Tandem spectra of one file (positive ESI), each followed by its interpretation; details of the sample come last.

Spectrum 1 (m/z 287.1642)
93.0700[82] <C7H9+ loss of C11H14O3>
95.0855[99] <C7H11+ loss of C11H12O3>
107.0855[99] <C8H11+ loss of C10H12O3>
109.1011[92] <C8H13+ loss of C10H10O3>
119.0856[97] <C9H11+ loss of C9H12O3>
121.1011[102]
133.1011[102]
145.1010[100] <C11H13+ loss of C7H10O3>
159.1169[84] <C12H15+ loss of C6H8O3>
161.0960[97] <C11H13O+ loss of C7H10O2>
163.1118[128] <C11H15O+ loss of C7H8O2>
205.1223[566] <C13H17O2+ loss of C5H6O>
227.1421[119] <C16H19O+ loss of C2H4O2>
229.1223[102] <C15H17O2+ loss of C3H6O>
245.1537[205] <C16H21O2+ loss of C2H2O>
255.1128[999]
269.1535[191] <C18H21O2+ loss of H2O>
287.1643[480] <C18H23O3+ (precursor)>
-> The ion is C18H23O3+. Confidence 1.00. Retention time: 577 s.

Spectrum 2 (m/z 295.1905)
81.0700[860] <C6H9+>
85.0648[756] <C5H9O+>
91.0541[485] <C7H7+>
93.0699[573] <C7H9+>
95.0855[970] <C7H11+>
105.0698[451] <C8H9+ loss of C9H18O4>
107.0855[880] <C8H11+ loss of C9H16O4>
109.1011[860] <C8H13+ loss of C9H14O4>
119.0854[559] <C9H11+ loss of C8H16O4>
121.1011[729]
123.0802[432] <C8H11O+ loss of C9H16O3>
133.1010[578]
137.0960[471] <C9H13O+ loss of C8H14O3>
149.0961[470] <C10H13O+ loss of C7H14O3>
221.1161[527]
263.1183[999]
263.1630[680]
277.2160[610]
-> Ion C17H27O4+, likely [M+H]+ of C17H26O4; structure open. Confidence 0.84. Retention time: 579 s.

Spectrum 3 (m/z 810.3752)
87.0441[128] <C4H7O2+>
155.0702[999] <C8H11O3+>
173.0809[117] <C8H13O4+>
191.0914[46] <C8H15O5+>
241.1068[148] <C12H17O5+>
259.1176[170] <C12H19O6+>
277.1290[35]
327.1436[37]
345.1540[125] <C16H25O8+>
431.1928[38]
-> [M+NH4]+ of C36H56O19, probably CC(O)CC(=O)OC(C)CC(=O)OC(C)CC(=O)OC(C)CC(=O)OC(C)CC(=O)OC(C)CC(=O)OC(C)CC(=O)OC(C)CC(=O)OC(C)CC(=O)O. Confidence 0.75. Retention time: 580 s.
Structure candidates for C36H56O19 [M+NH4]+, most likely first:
  CC(O)CC(=O)OC(C)CC(=O)OC(C)CC(=O)OC(C)CC(=O)OC(C)CC(=O)OC(C)CC(=O)OC(C)CC(=O)OC(C)CC(=O)OC(C)CC(=O)O (75%)
  none of these (25%)

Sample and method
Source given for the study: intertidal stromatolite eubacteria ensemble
Mass spectrometer: Q Exactive
Material: pool water (dissolved organic matter)
Method: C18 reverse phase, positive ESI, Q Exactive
Setting: stromatolite barrage pool
Site: S8
Project: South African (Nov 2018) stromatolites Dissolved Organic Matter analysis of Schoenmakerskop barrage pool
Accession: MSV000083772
